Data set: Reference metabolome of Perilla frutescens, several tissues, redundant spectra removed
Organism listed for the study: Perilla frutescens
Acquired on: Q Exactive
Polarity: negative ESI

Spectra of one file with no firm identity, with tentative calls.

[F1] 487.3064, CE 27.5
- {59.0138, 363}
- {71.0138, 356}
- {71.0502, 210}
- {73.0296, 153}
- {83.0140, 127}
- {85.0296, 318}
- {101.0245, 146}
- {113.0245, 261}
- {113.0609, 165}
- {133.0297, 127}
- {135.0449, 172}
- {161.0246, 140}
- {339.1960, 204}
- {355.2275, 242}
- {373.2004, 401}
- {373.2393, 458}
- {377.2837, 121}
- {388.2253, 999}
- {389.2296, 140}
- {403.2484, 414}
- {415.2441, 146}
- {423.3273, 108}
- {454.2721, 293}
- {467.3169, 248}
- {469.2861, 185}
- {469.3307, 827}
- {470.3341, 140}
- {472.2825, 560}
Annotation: Ion formula probably C29H43O6-. (p = 0.63).
Assigned peaks: 59.0138 C2H3O2- | 71.0138 C3H3O2- | 71.0502 C4H7O- | 73.0296 C3H5O2- | 83.0140 C4H3O2- | 85.0296 C4H5O2- | 101.0245 C4H5O3- | 113.0245 C5H5O3- | 113.0609 C6H9O2- | 133.0297 C8H5O2- | 135.0449 C8H7O2- | 161.0246 C9H5O3- | 373.2393 C23H33O4- (loss of C6H10O2) | 388.2253 C23H32O5-•

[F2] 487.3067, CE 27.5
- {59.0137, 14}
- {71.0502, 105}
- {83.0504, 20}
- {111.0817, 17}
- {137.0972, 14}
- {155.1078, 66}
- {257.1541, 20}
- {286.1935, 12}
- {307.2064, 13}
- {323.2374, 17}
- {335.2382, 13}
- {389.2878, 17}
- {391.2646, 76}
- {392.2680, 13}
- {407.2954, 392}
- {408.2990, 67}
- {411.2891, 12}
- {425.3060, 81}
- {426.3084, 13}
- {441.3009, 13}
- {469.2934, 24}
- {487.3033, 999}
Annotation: Small ions: 155.1078 C9H15O2-, 83.0504 C5H7O-, 71.0502 C4H7O-. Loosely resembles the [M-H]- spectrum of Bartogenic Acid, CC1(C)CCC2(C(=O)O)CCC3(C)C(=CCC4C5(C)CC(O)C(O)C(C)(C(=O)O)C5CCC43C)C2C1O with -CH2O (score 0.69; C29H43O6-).

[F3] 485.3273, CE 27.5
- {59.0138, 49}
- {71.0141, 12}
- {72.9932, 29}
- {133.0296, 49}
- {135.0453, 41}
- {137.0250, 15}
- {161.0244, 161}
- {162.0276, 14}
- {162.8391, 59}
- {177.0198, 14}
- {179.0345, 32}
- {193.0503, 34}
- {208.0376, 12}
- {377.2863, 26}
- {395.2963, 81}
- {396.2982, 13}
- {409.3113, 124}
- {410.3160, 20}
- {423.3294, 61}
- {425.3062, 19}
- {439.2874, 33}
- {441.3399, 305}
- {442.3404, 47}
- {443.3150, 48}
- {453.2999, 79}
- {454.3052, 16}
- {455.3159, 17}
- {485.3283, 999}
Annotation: Composition C30H45O5-; not identified further. (p = 1.00).
Assigned peaks: 59.0138 C2H3O2- | 72.9932 C2HO3- | 133.0296 C8H5O2- | 135.0453 C8H7O2- | 137.0250 C7H5O3- | 161.0244 C9H5O3- | 177.0198 C9H5O4- | 179.0345 C9H7O4- | 193.0503 C10H9O4- | 377.2863 C27H37O- (loss of C3H8O4) | 395.2963 C27H39O2- (loss of C3H6O3) | 409.3113 C28H41O2- (loss of C2H4O3) | 425.3062 C28H41O3- (loss of C2H4O2) | 439.2874 C28H39O4- (loss of C2H6O) | 485.3283 C30H45O5- (precursor)

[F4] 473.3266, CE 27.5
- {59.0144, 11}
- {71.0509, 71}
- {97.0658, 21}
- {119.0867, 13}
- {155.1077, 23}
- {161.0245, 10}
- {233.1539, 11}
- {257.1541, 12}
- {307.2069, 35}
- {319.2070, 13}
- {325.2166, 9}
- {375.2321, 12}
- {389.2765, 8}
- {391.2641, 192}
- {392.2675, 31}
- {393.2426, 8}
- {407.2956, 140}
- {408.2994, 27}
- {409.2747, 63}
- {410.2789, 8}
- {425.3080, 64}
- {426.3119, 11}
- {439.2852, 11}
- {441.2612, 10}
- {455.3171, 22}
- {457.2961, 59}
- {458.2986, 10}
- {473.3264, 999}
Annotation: Neutral losses: H2O to 455.3171. Small ions: 155.1077 C9H15O2-, 119.0867 C9H11-, 97.0658 C6H9O-, 59.0144 C2H3O2-.

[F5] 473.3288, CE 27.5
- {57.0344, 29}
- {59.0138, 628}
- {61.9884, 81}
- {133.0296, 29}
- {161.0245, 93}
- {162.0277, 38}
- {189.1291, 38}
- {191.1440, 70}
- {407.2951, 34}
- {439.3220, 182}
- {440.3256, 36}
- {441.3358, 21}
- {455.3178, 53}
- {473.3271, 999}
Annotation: Ion formula probably C29H45O5-. (p = 0.65).
Assigned peaks: 57.0344 C3H5O- | 59.0138 C2H3O2- | 133.0296 C8H5O2- | 161.0245 C9H5O3- | 189.1291 C13H17O- | 191.1440 C13H19O- | 455.3178 C29H43O4- (loss of H2O) | 473.3271 C29H45O5- (precursor)

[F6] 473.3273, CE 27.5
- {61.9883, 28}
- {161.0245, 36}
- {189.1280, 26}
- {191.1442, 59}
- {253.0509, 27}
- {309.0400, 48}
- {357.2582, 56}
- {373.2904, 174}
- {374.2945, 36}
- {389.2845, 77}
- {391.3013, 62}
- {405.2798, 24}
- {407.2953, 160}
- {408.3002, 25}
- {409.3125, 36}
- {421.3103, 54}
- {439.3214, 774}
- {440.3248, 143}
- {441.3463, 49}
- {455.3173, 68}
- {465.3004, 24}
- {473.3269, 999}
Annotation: Ion C29H45O5-, likely [M-H]- of C29H46O5; structure open.

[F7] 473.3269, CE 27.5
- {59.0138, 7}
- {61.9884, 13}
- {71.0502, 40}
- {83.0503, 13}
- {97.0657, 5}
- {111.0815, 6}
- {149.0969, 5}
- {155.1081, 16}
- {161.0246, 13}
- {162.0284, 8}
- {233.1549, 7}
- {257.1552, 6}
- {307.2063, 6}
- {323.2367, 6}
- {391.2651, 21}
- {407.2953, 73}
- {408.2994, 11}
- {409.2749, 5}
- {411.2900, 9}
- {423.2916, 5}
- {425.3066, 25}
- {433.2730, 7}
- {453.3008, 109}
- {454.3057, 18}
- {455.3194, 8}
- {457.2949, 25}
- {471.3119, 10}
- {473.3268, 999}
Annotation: Composition C29H45O5-; not identified further. (p = 0.97).
Assigned peaks: 59.0138 C2H3O2- | 71.0502 C4H7O- | 83.0503 C5H7O- | 97.0657 C6H9O- | 111.0815 C7H11O- | 149.0969 C10H13O- | 155.1081 C9H15O2- | 161.0246 C9H5O3- | 233.1549 C15H21O2- | 257.1552 C17H21O2- | 391.2651 C27H35O2- (loss of C2H10O3) | 407.2953 C28H39O2- (loss of CH6O3) | 409.2749 C27H37O3- (loss of C2H8O2) | 423.2916 C28H39O3- (loss of CH6O2) | 425.3066 C28H41O3- (loss of CH4O2) | 473.3268 C29H45O5- (precursor)

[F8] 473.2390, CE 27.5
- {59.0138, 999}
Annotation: Ion formula probably C23H37O10-. (p = 0.62).
Assigned peaks: 59.0138 C2H3O2-

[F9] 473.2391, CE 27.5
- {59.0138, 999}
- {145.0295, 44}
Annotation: Ion formula probably C23H37O10-. (p = 0.51).
Assigned peaks: 59.0138 C2H3O2- | 145.0295 C9H5O2-

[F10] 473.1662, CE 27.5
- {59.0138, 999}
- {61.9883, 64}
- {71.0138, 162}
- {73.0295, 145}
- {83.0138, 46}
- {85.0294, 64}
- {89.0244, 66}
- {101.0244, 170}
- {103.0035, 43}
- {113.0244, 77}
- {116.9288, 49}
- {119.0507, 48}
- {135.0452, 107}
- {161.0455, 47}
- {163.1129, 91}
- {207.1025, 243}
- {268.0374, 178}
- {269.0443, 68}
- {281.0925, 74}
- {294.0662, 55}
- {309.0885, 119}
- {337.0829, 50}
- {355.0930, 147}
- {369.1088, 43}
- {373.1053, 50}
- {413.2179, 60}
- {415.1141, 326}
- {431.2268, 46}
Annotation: Ion C21H29O12-, likely [M-H]- of C21H30O12; structure open. (p = 0.82).
Assigned peaks: 59.0138 C2H3O2- | 71.0138 C3H3O2- | 73.0295 C3H5O2- | 83.0138 C4H3O2- | 85.0294 C4H5O2- | 89.0244 C3H5O3- | 101.0244 C4H5O3- | 103.0035 C3H3O4- | 113.0244 C5H5O3- | 119.0507 C8H7O- | 135.0452 C8H7O2- | 161.0455 C6H9O5- | 163.1129 C11H15O- | 207.1025 C12H15O3-

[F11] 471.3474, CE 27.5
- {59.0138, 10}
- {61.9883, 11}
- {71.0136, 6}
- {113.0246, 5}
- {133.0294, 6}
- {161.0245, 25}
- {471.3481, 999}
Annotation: Small ions: 113.0246 C5H5O3-, 71.0136 C3H3O2-, 59.0138 C2H3O2-. Commonly read as 113.0246 (hexuronic acid or hexose fragment), though other structures fit.

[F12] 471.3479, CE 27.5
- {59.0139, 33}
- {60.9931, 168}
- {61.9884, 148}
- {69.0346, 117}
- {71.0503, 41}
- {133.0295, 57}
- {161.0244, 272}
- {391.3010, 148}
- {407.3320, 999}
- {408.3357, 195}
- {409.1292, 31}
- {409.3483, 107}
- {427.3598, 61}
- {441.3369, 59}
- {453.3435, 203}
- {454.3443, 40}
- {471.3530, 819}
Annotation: Neutral losses: CH2O2 + H2O to 407.3320. Ranked ion formulas (unconfirmed): C30H47O4- 0.82. Assuming C30H47O4-: assigned ions: 427.3598 C29H47O2-, 409.3483 C29H45O-, 407.3320 C29H43O-, 391.3010 C28H39O-, 161.0244 C9H5O3-, 133.0295 C8H5O2-, 71.0503 C4H7O-, 69.0346 C4H5O-, 60.9931 CHO3-. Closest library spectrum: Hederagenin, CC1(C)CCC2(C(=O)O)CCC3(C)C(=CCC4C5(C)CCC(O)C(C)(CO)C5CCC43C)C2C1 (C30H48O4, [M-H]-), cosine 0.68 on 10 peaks; too weak to name it.

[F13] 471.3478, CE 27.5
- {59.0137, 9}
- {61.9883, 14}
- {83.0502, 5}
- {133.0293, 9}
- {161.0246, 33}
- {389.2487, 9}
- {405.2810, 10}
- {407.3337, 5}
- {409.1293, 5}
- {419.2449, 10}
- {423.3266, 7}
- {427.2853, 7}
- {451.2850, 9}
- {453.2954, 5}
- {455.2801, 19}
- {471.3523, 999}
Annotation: Neutral losses: CH2O2 + H2O to 407.3337. Small ions: 83.0502 C5H7O-, 59.0137 C2H3O2-.

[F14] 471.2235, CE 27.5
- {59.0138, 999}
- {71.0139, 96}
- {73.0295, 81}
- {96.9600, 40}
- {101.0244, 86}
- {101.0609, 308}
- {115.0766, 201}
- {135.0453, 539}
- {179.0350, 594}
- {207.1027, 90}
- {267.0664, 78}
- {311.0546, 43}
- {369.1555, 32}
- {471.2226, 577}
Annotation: Ion C23H35O10-, likely [M-H]- of C23H36O10; structure open. (p = 0.77).
Assigned peaks: 59.0138 C2H3O2- | 71.0139 C3H3O2- | 73.0295 C3H5O2- | 101.0244 C4H5O3- | 101.0609 C5H9O2- | 115.0766 C6H11O2- | 135.0453 C8H7O2- | 179.0350 C9H7O4- | 207.1027 C12H15O3- | 471.2226 C23H35O10- (precursor)

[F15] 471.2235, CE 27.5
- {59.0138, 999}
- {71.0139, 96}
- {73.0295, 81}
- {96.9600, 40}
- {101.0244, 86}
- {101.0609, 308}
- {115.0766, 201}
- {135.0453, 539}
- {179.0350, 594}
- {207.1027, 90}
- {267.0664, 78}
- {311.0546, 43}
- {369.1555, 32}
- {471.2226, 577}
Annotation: Ion C23H35O10-, likely [M-H]- of C23H36O10; structure open. (p = 0.77).
Assigned peaks: 59.0138 C2H3O2- | 71.0139 C3H3O2- | 73.0295 C3H5O2- | 101.0244 C4H5O3- | 101.0609 C5H9O2- | 115.0766 C6H11O2- | 135.0453 C8H7O2- | 179.0350 C9H7O4- | 207.1027 C12H15O3- | 471.2226 C23H35O10- (precursor)

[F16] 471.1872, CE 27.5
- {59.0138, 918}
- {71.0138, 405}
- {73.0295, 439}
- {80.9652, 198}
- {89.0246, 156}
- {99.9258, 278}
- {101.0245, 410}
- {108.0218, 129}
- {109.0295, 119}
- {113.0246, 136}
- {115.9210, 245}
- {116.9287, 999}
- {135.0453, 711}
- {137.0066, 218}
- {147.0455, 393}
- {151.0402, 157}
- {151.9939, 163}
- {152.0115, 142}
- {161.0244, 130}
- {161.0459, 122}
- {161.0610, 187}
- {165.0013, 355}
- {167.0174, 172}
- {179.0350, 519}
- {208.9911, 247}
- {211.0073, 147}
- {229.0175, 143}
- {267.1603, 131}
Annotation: Composition C22H31O11-; not identified further. (p = 0.92).
Assigned peaks: 59.0138 C2H3O2- | 71.0138 C3H3O2- | 73.0295 C3H5O2- | 89.0246 C3H5O3- | 101.0245 C4H5O3- | 108.0218 C6H4O2-• | 109.0295 C6H5O2- | 113.0246 C5H5O3- | 135.0453 C8H7O2- | 147.0455 C9H7O2- | 151.0402 C8H7O3- | 152.0115 C7H4O4-• | 161.0244 C9H5O3- | 161.0459 C6H9O5- | 161.0610 C10H9O2- | 179.0350 C9H7O4- | 267.1603 C15H23O4-

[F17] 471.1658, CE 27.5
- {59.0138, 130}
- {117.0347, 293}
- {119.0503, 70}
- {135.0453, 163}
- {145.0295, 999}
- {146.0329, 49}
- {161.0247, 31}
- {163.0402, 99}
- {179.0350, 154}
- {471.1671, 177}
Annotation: Tentatively CC(=O)CCc1ccc(OC2OC(COC(=O)C=Cc3ccc(O)cc3)C(O)C(O)C2O)cc1 or a related isomer (C25H28O9, [M-H]-). (p = 0.50).
Assigned peaks: 59.0138 C2H3O2- | 117.0347 C8H5O- | 119.0503 C8H7O- | 135.0453 C8H7O2- | 145.0295 C9H5O2- | 163.0402 C9H7O3- | 179.0350 C9H7O4- | 471.1671 C25H27O9- (precursor)
Structure candidates for C25H28O9 [M-H]-, most likely first: CC(=O)CCc1ccc(OC2OC(COC(=O)C=Cc3ccc(O)cc3)C(O)C(O)C2O)cc1 0.36 | CC(=O)CCc1ccc(OC2OC(CO)C(O)C(O)C2OC(=O)C=Cc2ccc(O)cc2)cc1 0.19 | something else 0.45

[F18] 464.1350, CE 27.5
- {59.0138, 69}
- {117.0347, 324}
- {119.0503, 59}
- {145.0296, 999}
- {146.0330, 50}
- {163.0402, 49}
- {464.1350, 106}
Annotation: Ion formula probably C25H22NO8-. (p = 0.60).
Assigned peaks: 59.0138 C2H3O2- | 117.0347 C8H5O- | 119.0503 C8H7O- | 145.0296 C9H5O2- | 163.0402 C9H7O3- | 464.1350 C25H22NO8- (precursor)

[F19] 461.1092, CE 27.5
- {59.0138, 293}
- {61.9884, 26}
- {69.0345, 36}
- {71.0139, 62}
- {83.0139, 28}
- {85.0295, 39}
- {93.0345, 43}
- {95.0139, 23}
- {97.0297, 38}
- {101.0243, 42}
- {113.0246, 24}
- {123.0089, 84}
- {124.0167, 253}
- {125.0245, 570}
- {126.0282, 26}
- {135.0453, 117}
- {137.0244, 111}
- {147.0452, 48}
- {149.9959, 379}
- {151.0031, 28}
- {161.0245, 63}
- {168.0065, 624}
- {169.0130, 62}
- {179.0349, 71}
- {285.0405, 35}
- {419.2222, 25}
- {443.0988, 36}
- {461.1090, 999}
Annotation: [M-H]- of C22H22O11; probably O=C(C=Cc1ccccc1)OCC1OC(OC(=O)c2cc(O)c(O)c(O)c2)C(O)C(O)C1O or a near isomer. (p = 0.76).
Assigned peaks: 59.0138 C2H3O2- | 69.0345 C4H5O- | 71.0139 C3H3O2- | 83.0139 C4H3O2- | 85.0295 C4H5O2- | 93.0345 C6H5O- | 97.0297 C5H5O2- | 101.0243 C4H5O3- | 124.0167 C6H4O3-• | 125.0245 C6H5O3- | 135.0453 C8H7O2- | 137.0244 C7H5O3- | 147.0452 C9H7O2- | 161.0245 C9H5O3- | 168.0065 C7H4O5-• | 179.0349 C9H7O4- | 285.0405 C15H9O6- (loss of C7H12O5) | 443.0988 C22H19O10- (loss of H2O) | 461.1090 C22H21O11- (precursor)
Structure candidates for C22H22O11 [M-H]-, most likely first: 2-Cinnamoyl-1-galloylglucose, O=C(C=Cc1ccccc1)OC1C(OC(=O)c2cc(O)c(O)c(O)c2)OC(CO)C(O)C1O 0.25 | O=C(C=Cc1ccccc1)OCC1OC(OC(=O)c2cc(O)c(O)c(O)c2)C(O)C(O)C1O 0.06 | something else 0.69
